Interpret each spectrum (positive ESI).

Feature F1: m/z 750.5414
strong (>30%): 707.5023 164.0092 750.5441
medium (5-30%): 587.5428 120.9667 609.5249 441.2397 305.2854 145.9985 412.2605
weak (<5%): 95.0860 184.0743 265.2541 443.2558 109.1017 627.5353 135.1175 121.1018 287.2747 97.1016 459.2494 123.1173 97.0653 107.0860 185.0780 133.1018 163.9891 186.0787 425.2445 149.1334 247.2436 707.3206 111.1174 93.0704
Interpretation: Formula candidates: C41H78NNaO7P+ (92% of fragment height). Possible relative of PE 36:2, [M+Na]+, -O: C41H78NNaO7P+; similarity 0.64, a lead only. tR 1322 s.

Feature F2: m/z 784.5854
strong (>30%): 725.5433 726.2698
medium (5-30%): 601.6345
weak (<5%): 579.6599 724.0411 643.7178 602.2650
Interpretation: Best ion formula, uncertain: C42H84NNaO8P+. A better scan would help confirm this. tR 1327 s.

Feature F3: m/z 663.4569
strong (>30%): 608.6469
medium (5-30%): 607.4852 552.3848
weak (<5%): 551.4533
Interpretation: Ion formula C42H64O4P+; adduct and structure open. A better scan would help confirm this. Some main peaks are unassigned, so the spectrum may be mixed. tR 1281 s.

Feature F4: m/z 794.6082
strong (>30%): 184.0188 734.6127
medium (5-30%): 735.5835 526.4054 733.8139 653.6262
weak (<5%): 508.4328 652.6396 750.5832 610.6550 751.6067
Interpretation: Best ion formula, uncertain: C46H85NO7P+. Some main peaks are unassigned, so the spectrum may be mixed. tR 1300 s.

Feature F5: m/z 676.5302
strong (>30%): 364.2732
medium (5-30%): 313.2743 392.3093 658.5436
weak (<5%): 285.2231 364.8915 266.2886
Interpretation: Best ion formula, uncertain: C37H75NO7P+. A better scan would help confirm this. tR 1312 s.

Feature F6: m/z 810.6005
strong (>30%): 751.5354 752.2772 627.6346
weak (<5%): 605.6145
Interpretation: Best ion formula, uncertain: C44H86NNaO8P+. Some main peaks are unassigned, so the spectrum may be mixed. tR 1329 s.

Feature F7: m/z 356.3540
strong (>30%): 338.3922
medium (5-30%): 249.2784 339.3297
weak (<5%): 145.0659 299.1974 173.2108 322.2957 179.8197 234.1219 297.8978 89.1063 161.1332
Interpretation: Ion formula C22H46NO2+; adduct and structure open. Some main peaks are unassigned, so the spectrum may be mixed. tR 1285 s.

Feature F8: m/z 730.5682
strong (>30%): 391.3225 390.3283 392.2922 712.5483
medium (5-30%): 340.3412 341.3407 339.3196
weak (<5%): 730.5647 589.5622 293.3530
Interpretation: Best ion formula, uncertain: C41H79NO7P+. What was isolated is the M+2 isotope of that ion. tR 1321 s.

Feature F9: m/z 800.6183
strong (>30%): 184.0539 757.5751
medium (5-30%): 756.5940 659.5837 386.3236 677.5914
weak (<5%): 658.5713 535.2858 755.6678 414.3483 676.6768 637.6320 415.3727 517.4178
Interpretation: A weak lead: PE 40:2, C45H86NO8P, [M+H]+. tR 1306 s.
Peak assignments: 756.5940 C43H83NO7P+; 757.5751 C43H82O8P+

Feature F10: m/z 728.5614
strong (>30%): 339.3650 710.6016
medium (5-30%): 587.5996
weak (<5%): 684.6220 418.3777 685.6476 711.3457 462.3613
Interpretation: A weak lead: PE 36:1, C41H80NO8P, [M+H-H2O]+. tR 1316 s.
Peak assignments: 339.3650 C23H47O+

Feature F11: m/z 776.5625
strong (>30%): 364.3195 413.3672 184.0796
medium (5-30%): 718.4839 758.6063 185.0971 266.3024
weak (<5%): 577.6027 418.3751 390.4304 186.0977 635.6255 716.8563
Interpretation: Best ion formula, uncertain: C45H79NO7P+. A better scan would help confirm this. tR 1262 s.

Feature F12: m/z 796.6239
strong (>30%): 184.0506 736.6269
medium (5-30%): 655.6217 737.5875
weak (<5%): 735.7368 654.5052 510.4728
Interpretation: Best ion formula, uncertain: C46H87NO7P+. A better scan would help confirm this. tR 1315 s.
Peak assignments: 737.5875 C44H82O6P+

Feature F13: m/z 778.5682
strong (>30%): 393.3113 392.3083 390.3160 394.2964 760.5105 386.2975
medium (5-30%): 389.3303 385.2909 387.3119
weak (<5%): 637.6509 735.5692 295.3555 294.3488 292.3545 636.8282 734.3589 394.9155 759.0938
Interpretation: Best ion formula, uncertain: C45H79NO7P+. What was isolated is the M+2 isotope of that ion. tR 1300 s.

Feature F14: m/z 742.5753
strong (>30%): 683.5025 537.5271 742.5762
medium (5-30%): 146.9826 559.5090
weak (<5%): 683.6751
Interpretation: Likely formula C40H82NO7P ([M+Na]+, ion C40H82NNaO7P+). tR 1297 s.
Peak assignments: 146.9826 C2H5NaO4P+; 537.5271 C35H69O3+; 683.5025 C37H73NaO7P+; 742.5762 precursor

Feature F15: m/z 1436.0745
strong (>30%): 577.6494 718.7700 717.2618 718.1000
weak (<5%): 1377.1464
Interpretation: Best ion formula, uncertain: C78H153N2O16P2+. This ion alone may not settle the call. Some main peaks are unassigned, so the spectrum may be mixed. tR 1261 s.

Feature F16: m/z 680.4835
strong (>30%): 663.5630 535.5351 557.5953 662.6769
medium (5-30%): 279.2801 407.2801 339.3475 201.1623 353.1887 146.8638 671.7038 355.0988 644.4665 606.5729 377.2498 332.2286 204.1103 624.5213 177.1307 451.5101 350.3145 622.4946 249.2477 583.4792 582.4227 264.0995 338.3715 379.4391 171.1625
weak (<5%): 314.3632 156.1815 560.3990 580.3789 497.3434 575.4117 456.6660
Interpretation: Best ion formula, uncertain: C42H67NO4P+. This ion alone may not settle the call. Some main peaks are unassigned, so the spectrum may be mixed. tR 1285 s.

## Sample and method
Source: Homo sapiens
Mass spectrometer: LTQ Orbitrap Velos
Preparation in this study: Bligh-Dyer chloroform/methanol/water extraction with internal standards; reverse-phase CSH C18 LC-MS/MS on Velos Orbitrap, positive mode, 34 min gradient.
Strain: HEK293T
Time: 48 h
Material: cells
Study: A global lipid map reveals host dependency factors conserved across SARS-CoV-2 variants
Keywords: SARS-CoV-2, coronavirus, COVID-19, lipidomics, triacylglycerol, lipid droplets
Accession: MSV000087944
